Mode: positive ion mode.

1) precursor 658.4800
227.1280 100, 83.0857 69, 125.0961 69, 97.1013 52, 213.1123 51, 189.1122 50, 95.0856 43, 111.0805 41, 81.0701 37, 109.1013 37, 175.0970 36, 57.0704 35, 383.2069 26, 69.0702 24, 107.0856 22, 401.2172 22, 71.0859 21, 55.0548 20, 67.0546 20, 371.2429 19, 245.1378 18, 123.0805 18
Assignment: Fragments with one fitting formula: 109.1013 C8H13+, 97.1013 C7H13+, 95.0856 C7H11+, 83.0857 C6H11+, 81.0701 C6H9+. Candidate ion formulas, none certain: C36H69NO7P+ (96% of fragment height). If right, neutral C36H68NO7P, [M+H]+. It comes off at 351 s.

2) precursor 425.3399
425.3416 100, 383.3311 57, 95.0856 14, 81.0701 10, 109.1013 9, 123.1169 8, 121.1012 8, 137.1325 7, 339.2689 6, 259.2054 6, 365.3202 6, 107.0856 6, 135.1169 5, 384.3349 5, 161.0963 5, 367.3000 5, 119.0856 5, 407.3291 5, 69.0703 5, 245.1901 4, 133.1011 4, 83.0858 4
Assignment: Precursor loses C2H2O to 383.3311, C2H4O2 to 365.3202. Ion formula probably C29H45O2+. A better scan would help confirm this. It comes off at 351 s.

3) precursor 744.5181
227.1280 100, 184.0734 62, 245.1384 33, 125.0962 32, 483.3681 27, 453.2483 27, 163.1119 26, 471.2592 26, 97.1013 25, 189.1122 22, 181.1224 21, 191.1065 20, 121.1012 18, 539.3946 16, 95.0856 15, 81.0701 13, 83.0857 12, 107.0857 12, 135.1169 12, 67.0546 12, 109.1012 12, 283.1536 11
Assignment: Fragments with one fitting formula: 107.0857 C8H11+, 97.1013 C7H13+, 95.0856 C7H11+, 83.0857 C6H11+, 81.0701 C6H9+. Candidate ion formulas, none certain: C40H75NO9P+ (100% of fragment height). If right, neutral C40H74NO9P, [M+H]+. It comes off at 351 s.

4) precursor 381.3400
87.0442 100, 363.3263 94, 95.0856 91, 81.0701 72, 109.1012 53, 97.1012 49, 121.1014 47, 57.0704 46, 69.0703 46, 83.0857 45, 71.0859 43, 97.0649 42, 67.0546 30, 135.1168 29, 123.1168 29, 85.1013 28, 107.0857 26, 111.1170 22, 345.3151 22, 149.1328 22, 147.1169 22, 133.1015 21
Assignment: Fragments with one fitting formula: 109.1012 C8H13+, 97.1012 C7H13+, 95.0856 C7H11+, 87.0442 C4H7O2+, 81.0701 C6H9+. It comes off at 351 s.

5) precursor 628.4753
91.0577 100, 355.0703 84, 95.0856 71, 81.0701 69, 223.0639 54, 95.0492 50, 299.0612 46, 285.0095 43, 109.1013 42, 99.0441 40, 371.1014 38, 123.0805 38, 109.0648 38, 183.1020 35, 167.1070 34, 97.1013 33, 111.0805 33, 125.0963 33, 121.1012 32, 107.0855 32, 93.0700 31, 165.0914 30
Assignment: Fragments with one fitting formula: 109.1013 C8H13+, 107.0855 C8H11+, 97.1013 C7H13+, 95.0856 C7H11+, 81.0701 C6H9+. It comes off at 352 s.

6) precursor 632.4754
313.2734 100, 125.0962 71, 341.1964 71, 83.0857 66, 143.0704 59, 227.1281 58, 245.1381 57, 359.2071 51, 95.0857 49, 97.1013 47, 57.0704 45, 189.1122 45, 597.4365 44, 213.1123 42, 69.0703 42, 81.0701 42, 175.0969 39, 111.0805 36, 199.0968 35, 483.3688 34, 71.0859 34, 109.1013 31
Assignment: Precursor loses H2O + NH3 to 597.4365. Ion formula probably C34H66NO9+. It comes off at 352 s.

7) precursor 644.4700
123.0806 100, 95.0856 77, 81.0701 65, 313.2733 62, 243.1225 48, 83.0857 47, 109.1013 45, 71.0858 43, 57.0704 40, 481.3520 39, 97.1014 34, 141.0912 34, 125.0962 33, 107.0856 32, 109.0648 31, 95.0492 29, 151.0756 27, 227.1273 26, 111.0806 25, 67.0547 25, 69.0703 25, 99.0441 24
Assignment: C35H66NO9+; most likely C35H62O9 as [M+NH4]+. No structure assigned. It comes off at 352 s.

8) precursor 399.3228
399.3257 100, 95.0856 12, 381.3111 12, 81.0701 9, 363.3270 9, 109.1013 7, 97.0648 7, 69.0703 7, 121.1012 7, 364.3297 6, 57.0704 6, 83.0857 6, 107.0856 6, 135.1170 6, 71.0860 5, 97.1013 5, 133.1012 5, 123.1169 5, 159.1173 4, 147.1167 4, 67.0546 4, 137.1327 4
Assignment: Ion formula probably C27H43O2+. It comes off at 352 s.
Possible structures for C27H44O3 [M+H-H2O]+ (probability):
Secalciferol, C=C1CCC(O)CC1=CC=C1CCCC2(C)C1CCC2C(C)CCC(O)C(C)(C)O: 6%
Calcitriol, C=C1C(=CC=C2CCCC3(C)C2CCC3C(C)CCCC(C)(C)O)CC(O)CC1O: 5%
other: 89%

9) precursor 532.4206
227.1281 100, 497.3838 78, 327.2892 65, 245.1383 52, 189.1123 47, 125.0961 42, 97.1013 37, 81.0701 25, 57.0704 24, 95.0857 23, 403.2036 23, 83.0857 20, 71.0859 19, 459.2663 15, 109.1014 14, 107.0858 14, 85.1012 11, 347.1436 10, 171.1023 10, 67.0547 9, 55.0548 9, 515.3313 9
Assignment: Precursor loses H2O + NH3 to 497.3838. Ion formula probably C29H58NO7+. It comes off at 352 s.

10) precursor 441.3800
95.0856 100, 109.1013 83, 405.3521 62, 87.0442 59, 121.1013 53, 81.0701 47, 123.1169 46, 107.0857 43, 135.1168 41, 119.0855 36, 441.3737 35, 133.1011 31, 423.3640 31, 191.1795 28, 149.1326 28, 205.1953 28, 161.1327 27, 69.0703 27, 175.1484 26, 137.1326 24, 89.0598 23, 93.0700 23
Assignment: Fragments with one fitting formula: 123.1169 C9H15+, 109.1013 C8H13+, 95.0856 C7H11+, 87.0442 C4H7O2+, 81.0701 C6H9+. It comes off at 353 s.

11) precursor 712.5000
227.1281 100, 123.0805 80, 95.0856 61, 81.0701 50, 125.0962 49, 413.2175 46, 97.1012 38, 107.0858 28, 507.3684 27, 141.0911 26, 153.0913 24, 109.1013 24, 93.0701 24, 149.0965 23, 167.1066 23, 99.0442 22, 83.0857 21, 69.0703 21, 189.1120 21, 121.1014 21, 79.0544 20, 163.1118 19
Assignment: Ion formula probably C39H70NO10+. It comes off at 353 s.

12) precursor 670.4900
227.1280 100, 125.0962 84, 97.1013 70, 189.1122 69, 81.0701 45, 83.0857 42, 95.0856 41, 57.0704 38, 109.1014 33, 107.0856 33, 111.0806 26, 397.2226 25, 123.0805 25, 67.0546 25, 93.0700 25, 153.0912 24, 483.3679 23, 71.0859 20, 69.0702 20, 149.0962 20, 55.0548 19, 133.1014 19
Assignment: Ion formula probably C37H68NO9+. This ion alone may not settle the call. It comes off at 353 s.

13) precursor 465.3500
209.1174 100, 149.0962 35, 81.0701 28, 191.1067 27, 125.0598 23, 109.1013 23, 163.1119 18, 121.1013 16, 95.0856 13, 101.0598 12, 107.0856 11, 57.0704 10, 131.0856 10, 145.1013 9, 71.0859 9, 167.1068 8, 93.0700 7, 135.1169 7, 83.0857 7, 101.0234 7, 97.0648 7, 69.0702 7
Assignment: Fragments with one fitting formula: 109.1013 C8H13+, 107.0856 C8H11+, 95.0856 C7H11+, 81.0701 C6H9+, 57.0704 C4H9+. Candidate ion formulas, none certain: C28H50O3P+ (100% of fragment height). It comes off at 353 s.

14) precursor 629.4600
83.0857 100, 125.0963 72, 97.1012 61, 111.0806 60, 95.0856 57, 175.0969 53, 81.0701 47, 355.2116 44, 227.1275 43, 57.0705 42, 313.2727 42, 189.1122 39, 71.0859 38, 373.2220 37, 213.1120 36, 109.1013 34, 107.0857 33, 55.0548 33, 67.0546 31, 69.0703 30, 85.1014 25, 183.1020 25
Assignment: Ion formula probably C35H65O9+. This ion alone may not settle the call. It comes off at 354 s.

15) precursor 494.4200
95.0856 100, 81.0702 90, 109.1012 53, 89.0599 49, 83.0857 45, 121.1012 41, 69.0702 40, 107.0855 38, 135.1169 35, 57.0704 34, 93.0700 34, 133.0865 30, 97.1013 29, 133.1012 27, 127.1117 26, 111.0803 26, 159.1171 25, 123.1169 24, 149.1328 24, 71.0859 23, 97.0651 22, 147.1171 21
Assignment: Ion formula probably C30H56NO4+. It comes off at 354 s.
Possible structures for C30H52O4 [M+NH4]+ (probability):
CC(C)=CCCC(C)=CCCC(C)=CCCC(O)C1(C)CCC(C2(C)CCC(C(C)(C)O)O2)O1: 7%
CC(C)=CCCC(C)=CCCC(C)(O)C1CCC(C2(C)CCC(C(C)(O)CCC=C(C)C)O2)O1: 7%
other: 86%

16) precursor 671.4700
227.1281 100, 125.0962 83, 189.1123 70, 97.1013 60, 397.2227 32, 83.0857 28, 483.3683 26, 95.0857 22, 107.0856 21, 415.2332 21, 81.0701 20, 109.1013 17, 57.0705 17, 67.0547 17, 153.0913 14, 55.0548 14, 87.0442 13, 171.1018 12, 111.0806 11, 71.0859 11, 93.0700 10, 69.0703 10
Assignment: Ion formula probably C37H67O10+. It comes off at 354 s.

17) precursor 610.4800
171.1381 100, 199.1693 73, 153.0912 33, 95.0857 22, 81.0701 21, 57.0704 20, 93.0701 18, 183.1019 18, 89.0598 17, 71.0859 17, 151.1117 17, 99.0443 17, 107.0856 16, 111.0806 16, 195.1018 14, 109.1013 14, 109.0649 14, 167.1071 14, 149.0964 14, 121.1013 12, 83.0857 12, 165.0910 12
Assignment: Fragments with one fitting formula: 95.0857 C7H11+, 93.0701 C7H9+, 89.0598 C4H9O2+, 81.0701 C6H9+, 57.0704 C4H9+. Commonly read as 89.0598 (polyethylene glycol unit), though other structures fit. Candidate ion formulas, none certain: C32H69NO7P+ (100% of fragment height); C39H64NO4+ (100% of fragment height). It comes off at 355 s.

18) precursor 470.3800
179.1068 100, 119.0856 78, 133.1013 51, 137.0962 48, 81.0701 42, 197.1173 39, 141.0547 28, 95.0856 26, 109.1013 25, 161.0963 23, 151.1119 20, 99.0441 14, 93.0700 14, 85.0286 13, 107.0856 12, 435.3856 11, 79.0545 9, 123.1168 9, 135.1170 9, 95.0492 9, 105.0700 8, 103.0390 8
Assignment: Fragments with one fitting formula: 151.1119 C10H15O+, 119.0856 C9H11+, 109.1013 C8H13+, 95.0856 C7H11+, 81.0701 C6H9+. It comes off at 355 s.

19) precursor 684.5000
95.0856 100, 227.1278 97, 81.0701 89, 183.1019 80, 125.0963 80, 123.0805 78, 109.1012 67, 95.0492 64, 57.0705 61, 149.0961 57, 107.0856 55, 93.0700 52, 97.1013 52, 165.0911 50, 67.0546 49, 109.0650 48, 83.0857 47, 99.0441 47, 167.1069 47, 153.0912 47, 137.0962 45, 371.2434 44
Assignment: Fragments with one fitting formula: 109.1012 C8H13+, 107.0856 C8H11+, 95.0856 C7H11+, 81.0701 C6H9+, 57.0705 C4H9+. Candidate ion formulas, none certain: C45H66NO4+ (100% of fragment height). It comes off at 356 s.

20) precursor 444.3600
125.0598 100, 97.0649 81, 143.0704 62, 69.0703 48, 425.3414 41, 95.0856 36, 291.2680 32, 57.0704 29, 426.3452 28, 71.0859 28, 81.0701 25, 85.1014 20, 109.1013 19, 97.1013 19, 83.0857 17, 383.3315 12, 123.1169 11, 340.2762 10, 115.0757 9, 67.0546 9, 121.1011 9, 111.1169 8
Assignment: Fragments with one fitting formula: 95.0856 C7H11+, 81.0701 C6H9+, 71.0859 C5H11+, 69.0703 C5H9+, 57.0704 C4H9+. Candidate ion formulas, none certain: C25H51NO3P+ (95% of fragment height). It comes off at 356 s.

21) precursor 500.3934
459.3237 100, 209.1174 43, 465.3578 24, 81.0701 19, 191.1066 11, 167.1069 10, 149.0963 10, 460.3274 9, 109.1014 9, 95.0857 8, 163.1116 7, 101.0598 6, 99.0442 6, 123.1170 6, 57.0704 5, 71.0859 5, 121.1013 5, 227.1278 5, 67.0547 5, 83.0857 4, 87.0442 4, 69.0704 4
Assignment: Precursor loses H2O + NH3 to 465.3578. C28H54NO6+; most likely C28H50O6 as [M+NH4]+. No structure assigned. It comes off at 357 s.

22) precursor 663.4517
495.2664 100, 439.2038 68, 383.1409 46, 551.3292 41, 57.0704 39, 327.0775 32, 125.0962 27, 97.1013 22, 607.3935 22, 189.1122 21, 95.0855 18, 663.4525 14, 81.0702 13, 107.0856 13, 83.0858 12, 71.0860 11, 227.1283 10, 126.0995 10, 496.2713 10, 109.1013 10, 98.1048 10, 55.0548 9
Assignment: Tentatively Tris(2,4-di-tert-butylphenyl)phosphate, CC(C)(C)c1ccc(OP(=O)(Oc2ccc(C(C)(C)C)cc2C(C)(C)C)Oc2ccc(C(C)(C)C)cc2C(C)(C)C)c(C(C)(C)C)c1 (C42H63O4P, [M+H]+). It comes off at 357 s.
Possible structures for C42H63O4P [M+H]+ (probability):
Tris(2,4-di-tert-butylphenyl)phosphate, CC(C)(C)c1ccc(OP(=O)(Oc2ccc(C(C)(C)C)cc2C(C)(C)C)Oc2ccc(C(C)(C)C)cc2C(C)(C)C)c(C(C)(C)C)c1: 52%
tris(3,5-ditert-butylphenyl) phosphate, CC(C)(C)c1cc(OP(=O)(Oc2cc(C(C)(C)C)cc(C(C)(C)C)c2)Oc2cc(C(C)(C)C)cc(C(C)(C)C)c2)cc(C(C)(C)C)c1: 11%
tris(2,5-ditert-butylphenyl) phosphate, CC(C)(C)c1ccc(C(C)(C)C)c(OP(=O)(Oc2cc(C(C)(C)C)ccc2C(C)(C)C)Oc2cc(C(C)(C)C)ccc2C(C)(C)C)c1: 5%
tris(3,4-ditert-butylphenyl) phosphate, CC(C)(C)c1ccc(OP(=O)(Oc2ccc(C(C)(C)C)c(C(C)(C)C)c2)Oc2ccc(C(C)(C)C)c(C(C)(C)C)c2)cc1C(C)(C)C: 3%
other: 29%

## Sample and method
Source: Homo sapiens
MS platform: Q Exactive
Method: C18 positive ESI, Q Exactive
Material: oral cavity
Clinical group: healthy
Extract: ethanol-water (9:1)
Project: Amerindians UrbanizationGradient
Keywords: feces, urine, skin, urban
